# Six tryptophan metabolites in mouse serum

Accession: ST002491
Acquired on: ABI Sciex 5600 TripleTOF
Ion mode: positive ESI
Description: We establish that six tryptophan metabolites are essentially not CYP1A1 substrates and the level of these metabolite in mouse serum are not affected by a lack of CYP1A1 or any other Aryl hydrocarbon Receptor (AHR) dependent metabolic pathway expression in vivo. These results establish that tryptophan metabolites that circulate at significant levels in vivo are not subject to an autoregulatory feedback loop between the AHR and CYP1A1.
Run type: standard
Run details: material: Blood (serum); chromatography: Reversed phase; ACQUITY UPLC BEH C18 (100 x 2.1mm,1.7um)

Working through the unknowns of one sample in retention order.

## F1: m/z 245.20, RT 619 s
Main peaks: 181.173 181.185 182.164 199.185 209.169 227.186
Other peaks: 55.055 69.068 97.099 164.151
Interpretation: Reads as inorganic or metal-containing ion. A better scan would help confirm this. Estimated probability 0.78.

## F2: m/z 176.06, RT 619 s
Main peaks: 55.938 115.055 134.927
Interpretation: Reads as inorganic or metal-containing ion. A better scan would help confirm this. Estimated probability 0.78.

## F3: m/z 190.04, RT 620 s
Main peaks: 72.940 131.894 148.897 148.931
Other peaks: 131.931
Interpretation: Reads as inorganic or metal-containing ion. Estimated probability 0.80.

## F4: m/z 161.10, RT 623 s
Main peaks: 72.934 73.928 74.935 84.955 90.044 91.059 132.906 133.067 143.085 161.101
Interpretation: Reads as inorganic or metal-containing ion. A better scan would help confirm this. Estimated probability 0.78.

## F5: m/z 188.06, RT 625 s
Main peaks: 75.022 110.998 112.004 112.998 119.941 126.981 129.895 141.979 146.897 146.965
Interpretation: Reads as inorganic or metal-containing ion. A better scan would help confirm this. Estimated probability 0.78.

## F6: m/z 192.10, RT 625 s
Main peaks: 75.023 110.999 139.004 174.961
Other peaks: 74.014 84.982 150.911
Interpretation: Reads as inorganic or metal-containing ion. A better scan would help confirm this. Estimated probability 0.78.

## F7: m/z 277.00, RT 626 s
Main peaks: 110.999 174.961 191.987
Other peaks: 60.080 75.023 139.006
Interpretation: No formula scored well. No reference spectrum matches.

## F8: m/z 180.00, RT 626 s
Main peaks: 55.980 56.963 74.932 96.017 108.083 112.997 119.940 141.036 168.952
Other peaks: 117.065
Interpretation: Reads as inorganic or metal-containing ion. A better scan would help confirm this. Estimated probability 0.78.

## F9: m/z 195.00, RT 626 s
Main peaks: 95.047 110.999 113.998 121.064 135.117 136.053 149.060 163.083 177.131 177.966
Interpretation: No formula scored well. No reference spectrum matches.

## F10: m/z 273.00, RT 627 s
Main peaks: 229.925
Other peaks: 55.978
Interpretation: Reads as inorganic or metal-containing ion. A better scan would help confirm this. Estimated probability 0.78.

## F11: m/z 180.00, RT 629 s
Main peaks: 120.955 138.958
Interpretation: Reads as inorganic or metal-containing ion. A better scan would help confirm this. Estimated probability 0.78.

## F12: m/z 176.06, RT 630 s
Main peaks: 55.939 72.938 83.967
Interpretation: Reads as inorganic or metal-containing ion. A better scan would help confirm this. Estimated probability 0.78.

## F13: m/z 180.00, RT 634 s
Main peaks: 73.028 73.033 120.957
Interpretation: Reads as inorganic or metal-containing ion. A better scan would help confirm this. Estimated probability 0.78.

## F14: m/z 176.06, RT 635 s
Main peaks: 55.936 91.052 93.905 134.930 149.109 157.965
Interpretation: Reads as inorganic or metal-containing ion. A better scan would help confirm this. Estimated probability 0.78.

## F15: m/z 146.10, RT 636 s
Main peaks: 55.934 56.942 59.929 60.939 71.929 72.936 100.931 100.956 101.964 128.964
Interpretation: Reads as inorganic or metal-containing ion. Estimated probability 0.80.

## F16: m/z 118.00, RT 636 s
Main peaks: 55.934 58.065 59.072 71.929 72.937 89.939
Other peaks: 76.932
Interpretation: Reads as inorganic or metal-containing ion. Estimated probability 0.80.

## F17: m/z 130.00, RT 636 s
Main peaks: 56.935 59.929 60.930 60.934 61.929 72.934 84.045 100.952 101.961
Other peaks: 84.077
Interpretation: Reads as inorganic or metal-containing ion. Estimated probability 0.80.

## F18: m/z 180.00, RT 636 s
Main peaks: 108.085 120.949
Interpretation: Reads as inorganic or metal-containing ion. A better scan would help confirm this. Estimated probability 0.78.

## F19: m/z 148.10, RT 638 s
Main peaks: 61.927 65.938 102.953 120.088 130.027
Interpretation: Reads as inorganic or metal-containing ion. A better scan would help confirm this. Estimated probability 0.78.

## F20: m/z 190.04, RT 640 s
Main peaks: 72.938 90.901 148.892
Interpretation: Reads as inorganic or metal-containing ion. A better scan would help confirm this. Estimated probability 0.78.

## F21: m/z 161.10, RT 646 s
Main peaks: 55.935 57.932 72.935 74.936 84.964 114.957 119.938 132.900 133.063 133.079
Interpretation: Reads as inorganic or metal-containing ion. A better scan would help confirm this. Estimated probability 0.78.

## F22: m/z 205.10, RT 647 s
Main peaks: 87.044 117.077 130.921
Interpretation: Reads as inorganic or metal-containing ion. A better scan would help confirm this. Estimated probability 0.78.

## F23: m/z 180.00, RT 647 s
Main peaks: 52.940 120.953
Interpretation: Reads as inorganic or metal-containing ion. A better scan would help confirm this. Estimated probability 0.78.

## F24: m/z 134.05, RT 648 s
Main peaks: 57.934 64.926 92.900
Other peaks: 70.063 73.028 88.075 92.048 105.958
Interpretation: Reads as inorganic or metal-containing ion. Estimated probability 0.80.

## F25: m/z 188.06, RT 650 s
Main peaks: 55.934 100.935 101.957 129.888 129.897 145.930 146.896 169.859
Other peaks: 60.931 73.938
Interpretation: Reads as inorganic or metal-containing ion. Estimated probability 0.80.

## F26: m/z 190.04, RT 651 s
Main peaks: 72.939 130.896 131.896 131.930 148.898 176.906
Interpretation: Reads as inorganic or metal-containing ion. Estimated probability 0.80.

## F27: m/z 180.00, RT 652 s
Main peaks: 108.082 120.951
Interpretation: Reads as inorganic or metal-containing ion. A better scan would help confirm this. Estimated probability 0.78.

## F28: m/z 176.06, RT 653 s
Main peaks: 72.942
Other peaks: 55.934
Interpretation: Reads as inorganic or metal-containing ion. A better scan would help confirm this. Estimated probability 0.78.

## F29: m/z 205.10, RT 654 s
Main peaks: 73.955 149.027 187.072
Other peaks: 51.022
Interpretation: Reads as inorganic or metal-containing ion. A better scan would help confirm this. Estimated probability 0.78.

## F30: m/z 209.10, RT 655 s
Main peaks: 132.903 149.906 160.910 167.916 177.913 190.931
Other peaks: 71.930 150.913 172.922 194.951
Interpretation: Reads as inorganic or metal-containing ion. Estimated probability 0.80.

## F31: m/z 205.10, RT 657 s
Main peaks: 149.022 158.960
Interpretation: Reads as inorganic or metal-containing ion. A better scan would help confirm this. Estimated probability 0.78.

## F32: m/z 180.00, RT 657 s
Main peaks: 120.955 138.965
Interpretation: Reads as inorganic or metal-containing ion. A better scan would help confirm this. Estimated probability 0.78.

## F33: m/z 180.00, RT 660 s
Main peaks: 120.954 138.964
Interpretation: Reads as inorganic or metal-containing ion. A better scan would help confirm this. Estimated probability 0.78.

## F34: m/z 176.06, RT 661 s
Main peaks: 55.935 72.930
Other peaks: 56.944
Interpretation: Reads as inorganic or metal-containing ion. A better scan would help confirm this. Estimated probability 0.78.
